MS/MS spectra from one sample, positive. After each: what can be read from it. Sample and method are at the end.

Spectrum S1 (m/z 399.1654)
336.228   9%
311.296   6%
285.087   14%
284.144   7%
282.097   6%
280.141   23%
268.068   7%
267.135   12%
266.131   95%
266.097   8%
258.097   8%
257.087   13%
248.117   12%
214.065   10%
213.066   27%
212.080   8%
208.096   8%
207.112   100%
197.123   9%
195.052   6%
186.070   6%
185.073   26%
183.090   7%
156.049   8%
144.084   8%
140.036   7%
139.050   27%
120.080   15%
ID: C20H23N4O5+; most likely C20H22N4O5 as [M+H]+. No structure assigned. A better scan would help confirm this. Retention 8.2 min.
Structure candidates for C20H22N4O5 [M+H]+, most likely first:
CC(C)C(NC(=O)c1cc2c(cn1)[nH]c1ccccc12)C(=O)NC(CO)C(=O)O (in silico): 18%
none of these: 82%
Fragment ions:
120.080: C8H10N+
139.050: C6H7N2O2+
195.052: C7H7N4O3+
207.112: C11H15N2O2+ (loss of C9H8N2O3)
208.096: C11H14NO3+ (loss of C9H9N3O2)
212.080: C12H10N3O+ (loss of C8H13NO4)
213.066: C12H9N2O2+ (loss of C8H14N2O3)
248.117: C16H14N3+ (loss of C4H9NO5)
257.087: C9H13N4O5+ (loss of C11H10)
266.131: C18H18O2+•
280.141: C14H20N2O4+•
285.087: C15H13N2O4+ (loss of C5H10N2O)

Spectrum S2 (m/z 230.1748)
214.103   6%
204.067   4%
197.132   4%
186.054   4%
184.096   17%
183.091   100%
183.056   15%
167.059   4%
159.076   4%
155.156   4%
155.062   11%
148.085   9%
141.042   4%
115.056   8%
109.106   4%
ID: Ion formula probably C12H24NO3+. Much of the strong signal is not assigned to this ion. Retention 8.2 min.

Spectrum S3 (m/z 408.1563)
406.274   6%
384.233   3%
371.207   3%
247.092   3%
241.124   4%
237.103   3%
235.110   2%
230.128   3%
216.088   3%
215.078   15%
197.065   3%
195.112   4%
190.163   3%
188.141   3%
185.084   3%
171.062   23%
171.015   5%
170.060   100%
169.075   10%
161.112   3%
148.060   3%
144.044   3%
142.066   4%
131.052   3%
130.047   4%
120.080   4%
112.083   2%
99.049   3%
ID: C22H22N3O5+; most likely C22H21N3O5 as [M+H]+. No structure assigned. Retention 8.2 min.
Fragment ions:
120.080: C8H10N+
169.075: C11H9N2+
170.060: C11H8NO+
215.078: C9H13NO5+•

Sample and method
Acquired on: maXis
Study design: Cutibacterium acnes and Staphylococcus aureus were grown alone and together in BHI liquid medium under anaerobic conditions for 3-5 days. Culture supernatants were extracted with XAD16 resin to compare the metabolites of monocultures and cocultures. Medium blanks, solvent blanks and a standard mix were also run.
Sample metadata: medium: BHI liquid medium; run type: medium control; method: C18 reversed phase, ESI positive, maXis Q-TOF
Project: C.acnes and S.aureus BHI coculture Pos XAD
